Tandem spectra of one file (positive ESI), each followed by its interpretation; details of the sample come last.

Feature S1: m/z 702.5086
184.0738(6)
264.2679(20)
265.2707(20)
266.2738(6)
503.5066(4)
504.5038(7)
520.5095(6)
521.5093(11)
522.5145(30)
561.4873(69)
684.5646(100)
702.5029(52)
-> The ion is C38H73NO8P+. tR 6.2 min.
Annotated peaks: 184.0738: C5H15NO4P+; 264.2679: C18H34N+; 520.5095: C34H66NO2+; 561.4873: C36H65O4+; 702.5029: C38H73NO8P+ (precursor)

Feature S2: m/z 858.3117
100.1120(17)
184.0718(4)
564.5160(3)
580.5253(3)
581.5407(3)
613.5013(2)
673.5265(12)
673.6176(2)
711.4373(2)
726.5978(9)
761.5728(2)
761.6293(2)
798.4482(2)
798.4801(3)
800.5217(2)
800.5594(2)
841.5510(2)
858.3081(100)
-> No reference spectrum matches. No confident formula. Fragments with one fitting formula: 100.1120 C6H14N+. tR 5.6 min.

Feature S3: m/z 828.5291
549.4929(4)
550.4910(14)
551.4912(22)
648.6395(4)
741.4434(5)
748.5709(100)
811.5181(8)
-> Likely the lipid SHexCer 36:2;O2 (C42H79NO11S, [M+Na]+). Another ion of the same compound would help confirm this. tR 5.2 min.
Annotated peaks: 748.5709: C42H79NNaO8+ (loss of SO3)

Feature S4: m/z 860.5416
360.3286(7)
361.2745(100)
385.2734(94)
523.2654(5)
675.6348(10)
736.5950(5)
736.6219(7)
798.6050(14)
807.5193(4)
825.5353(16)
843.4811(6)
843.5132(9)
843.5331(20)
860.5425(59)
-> Ion C48H79NO10P+, likely [M+NH4]+ of C48H75O10P; structure open. tR 4.6 min.
Annotated peaks: 360.3286: C24H42NO+; 361.2745: C23H37O3+; 523.2654: C24H44O10P+; 807.5193: C45H76O10P+ (loss of C3H3N); 843.5132: C48H76O10P+ (loss of NH3); 860.5425: C48H79NO10P+ (precursor)

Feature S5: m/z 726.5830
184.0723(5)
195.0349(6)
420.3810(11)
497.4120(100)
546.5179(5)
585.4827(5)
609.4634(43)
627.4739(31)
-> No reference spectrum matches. Tentative formulas, best first: C42H81NO6P+, score 0.53. If right, neutral C42H80NO6P, [M+H]+. Assuming C42H81NO6P+: peaks explained: 627.4739 C36H68O6P+, 609.4634 C36H66O5P+, 497.4120 C30H58O3P+, 420.3810 C27H50NO2+, 184.0723 C5H15NO4P+. tR 5.9 min.

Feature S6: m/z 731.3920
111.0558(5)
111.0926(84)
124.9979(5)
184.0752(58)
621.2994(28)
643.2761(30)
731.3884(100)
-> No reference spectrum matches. No confident formula. Fragments with one fitting formula: 111.0926 C6H11N2+, 111.0558 C5H7N2O+. tR 4.8 min.

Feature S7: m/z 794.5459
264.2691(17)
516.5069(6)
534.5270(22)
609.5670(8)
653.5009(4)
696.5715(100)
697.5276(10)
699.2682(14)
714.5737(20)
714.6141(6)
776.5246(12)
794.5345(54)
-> Best ion formula, uncertain: C41H80NO11S+. tR 5.3 min.

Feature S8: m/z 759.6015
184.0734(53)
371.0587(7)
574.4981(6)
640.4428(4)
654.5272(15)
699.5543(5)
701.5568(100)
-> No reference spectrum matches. Tentative formulas, best first: C42H84N2O7P+, score 0.08. tR 5.5 min.

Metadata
Source: Mus musculus
Treatment: control diet
Method: QTOF positive mode
Time: 36 weeks of age
Material: sciatic nerve
Genotype: wild type
Strain: BL6 (C57BL/6J)
Title: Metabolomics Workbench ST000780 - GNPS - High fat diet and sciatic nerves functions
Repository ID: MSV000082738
